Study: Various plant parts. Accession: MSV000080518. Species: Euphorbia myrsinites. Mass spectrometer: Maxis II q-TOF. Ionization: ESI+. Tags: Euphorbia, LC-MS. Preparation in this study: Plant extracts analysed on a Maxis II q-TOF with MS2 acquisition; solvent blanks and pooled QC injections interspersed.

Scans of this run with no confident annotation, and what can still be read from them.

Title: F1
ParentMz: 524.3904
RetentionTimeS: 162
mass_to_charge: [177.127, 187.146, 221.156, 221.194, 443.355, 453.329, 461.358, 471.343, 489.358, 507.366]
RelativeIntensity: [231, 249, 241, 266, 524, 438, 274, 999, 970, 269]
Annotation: Unassigned.

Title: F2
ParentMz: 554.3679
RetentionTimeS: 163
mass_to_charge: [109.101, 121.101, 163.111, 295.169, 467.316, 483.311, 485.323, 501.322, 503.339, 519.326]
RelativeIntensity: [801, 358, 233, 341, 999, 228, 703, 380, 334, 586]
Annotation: Likely formula C30H48O8 ([M+NH4]+, ion C30H52NO8+).

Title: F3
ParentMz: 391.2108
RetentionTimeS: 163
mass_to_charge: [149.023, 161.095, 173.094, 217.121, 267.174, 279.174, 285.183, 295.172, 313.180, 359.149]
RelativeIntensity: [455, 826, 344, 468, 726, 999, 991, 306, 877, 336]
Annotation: Likely formula C22H30O6 ([M+H]+, ion C22H31O6+). (p = 0.84).
Fragment ions: 313.180: C20H25O3+ loss of C2H6O3 | 285.183: C19H25O2+ | 279.174: C20H23O+ | 267.174: C19H23O+ | 217.121: C14H17O2+ | 161.095: C11H13O+ | 149.023: C8H5O3+
